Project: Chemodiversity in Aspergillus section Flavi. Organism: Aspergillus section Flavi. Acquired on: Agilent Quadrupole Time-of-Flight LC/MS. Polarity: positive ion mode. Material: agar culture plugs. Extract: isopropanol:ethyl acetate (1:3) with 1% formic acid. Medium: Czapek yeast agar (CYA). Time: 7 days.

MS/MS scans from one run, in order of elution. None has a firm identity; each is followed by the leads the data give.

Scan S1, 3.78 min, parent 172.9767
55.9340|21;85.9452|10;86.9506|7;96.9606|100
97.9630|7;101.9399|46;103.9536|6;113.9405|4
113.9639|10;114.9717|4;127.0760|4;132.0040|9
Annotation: Likely inorganic or metal-containing ion. (p = 0.80)

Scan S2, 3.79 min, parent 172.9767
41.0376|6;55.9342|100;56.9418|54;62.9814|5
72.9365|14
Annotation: Likely inorganic or metal-containing ion. (p = 0.80)

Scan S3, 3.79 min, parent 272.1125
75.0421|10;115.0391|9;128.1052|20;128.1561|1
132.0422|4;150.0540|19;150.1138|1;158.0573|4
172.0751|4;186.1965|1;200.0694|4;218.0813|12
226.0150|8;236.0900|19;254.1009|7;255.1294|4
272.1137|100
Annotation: Ion formula C12H18NO6+; adduct and structure open. (p = 0.97).
Assigned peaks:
115.0391: C5H7O3+ loss of C7H11NO3
150.0540: C8H8NO2+ loss of C4H10O4
172.0751: C11H10NO+ loss of CH8O5
200.0694: C12H10NO2+ loss of H8O4
218.0813: C12H12NO3+ loss of 3 H2O
254.1009: C12H16NO5+ loss of H2O
272.1137: C12H18NO6+ precursor

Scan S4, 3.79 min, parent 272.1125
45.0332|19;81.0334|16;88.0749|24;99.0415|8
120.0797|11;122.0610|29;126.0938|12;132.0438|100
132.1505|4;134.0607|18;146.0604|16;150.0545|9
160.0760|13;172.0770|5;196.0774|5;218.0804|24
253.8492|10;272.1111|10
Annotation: Ion formula probably C12H18NO6+. (p = 0.82).
Assigned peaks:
45.0332: C2H5O+
81.0334: C5H5O+ loss of C7H13NO5
88.0749: C4H10NO+ loss of C8H8O5
120.0797: C8H10N+ loss of C4H8O6
132.0438: C8H6NO+ loss of C4H12O5
134.0607: C8H8NO+ loss of C4H10O5
146.0604: C9H8NO+ loss of C3H10O5
150.0545: C8H8NO2+ loss of C4H10O4
160.0760: C10H10NO+ loss of C2H8O5
218.0804: C12H12NO3+ loss of 3 H2O
272.1111: C12H18NO6+ precursor
Chance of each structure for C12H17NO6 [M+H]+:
O=C(O)c1ccccc1NCC(O)C(O)C(O)CO: 0.18
COc1ccc(C(=O)O)c(NC(CO)(CO)CO)c1: 0.03
none of these: 0.79

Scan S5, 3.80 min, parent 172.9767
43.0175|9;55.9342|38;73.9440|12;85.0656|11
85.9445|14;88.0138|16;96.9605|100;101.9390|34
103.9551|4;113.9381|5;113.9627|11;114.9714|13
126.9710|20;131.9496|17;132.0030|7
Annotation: Likely inorganic or metal-containing ion. (p = 0.80)

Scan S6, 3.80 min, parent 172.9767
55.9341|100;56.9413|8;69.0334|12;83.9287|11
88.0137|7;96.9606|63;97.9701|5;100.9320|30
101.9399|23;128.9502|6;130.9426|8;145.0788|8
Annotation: Likely inorganic or metal-containing ion. (p = 0.80)

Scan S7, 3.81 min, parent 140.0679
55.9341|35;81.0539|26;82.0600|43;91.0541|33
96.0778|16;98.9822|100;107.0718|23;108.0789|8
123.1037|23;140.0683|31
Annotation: Ion formula C5H11NNaO2+; adduct and structure open. A better scan would help confirm this. Some main peaks are unassigned, so the spectrum may be mixed.

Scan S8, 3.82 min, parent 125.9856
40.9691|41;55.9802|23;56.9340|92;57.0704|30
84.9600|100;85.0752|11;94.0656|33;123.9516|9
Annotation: Likely inorganic or metal-containing ion. (p = 0.65)

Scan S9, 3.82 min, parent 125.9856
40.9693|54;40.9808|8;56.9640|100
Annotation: Likely inorganic or metal-containing ion. A better scan would help confirm this. (p = 0.76)

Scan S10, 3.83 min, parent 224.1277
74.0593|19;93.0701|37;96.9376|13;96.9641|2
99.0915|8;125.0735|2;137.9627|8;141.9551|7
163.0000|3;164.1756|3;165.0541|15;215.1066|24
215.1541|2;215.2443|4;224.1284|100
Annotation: Ion formula probably C12H18NO3+. (p = 0.79).
Assigned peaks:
74.0593: C3H8NO+ loss of C9H10O2
93.0701: C7H9+ loss of C5H9NO3
165.0541: C9H9O3+ loss of C3H9N
224.1284: C12H18NO3+ precursor

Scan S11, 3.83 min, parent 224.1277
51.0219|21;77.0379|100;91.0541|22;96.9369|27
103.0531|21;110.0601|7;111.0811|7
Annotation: Ion formula C12H18NO3+; adduct and structure open. A better scan would help confirm this. (p = 0.96).
Assigned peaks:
51.0219: C4H3+ loss of C8H15NO3
77.0379: C6H5+ loss of C6H13NO3
91.0541: C7H7+ loss of C5H11NO3
103.0531: C8H7+ loss of C4H11NO3
110.0601: C6H8NO+ loss of C6H10O2
111.0811: C7H11O+ loss of C5H7NO2

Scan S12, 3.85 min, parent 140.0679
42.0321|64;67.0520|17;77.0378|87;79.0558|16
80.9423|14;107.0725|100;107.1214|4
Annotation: Ion formula probably C5H11NNaO2+. A better scan would help confirm this. Some main peaks are unassigned, so the spectrum may be mixed.

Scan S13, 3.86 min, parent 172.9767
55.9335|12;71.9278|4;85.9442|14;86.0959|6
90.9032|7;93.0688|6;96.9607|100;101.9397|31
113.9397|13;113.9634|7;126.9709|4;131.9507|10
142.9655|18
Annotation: Likely inorganic or metal-containing ion. (p = 0.80)

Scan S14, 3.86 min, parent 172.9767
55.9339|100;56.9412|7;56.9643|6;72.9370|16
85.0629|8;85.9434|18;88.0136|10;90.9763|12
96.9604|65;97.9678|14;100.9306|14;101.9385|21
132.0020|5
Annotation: Likely inorganic or metal-containing ion. (p = 0.80)

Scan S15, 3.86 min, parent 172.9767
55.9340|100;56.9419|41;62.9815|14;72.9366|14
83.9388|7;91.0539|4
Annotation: Likely inorganic or metal-containing ion. (p = 0.80)
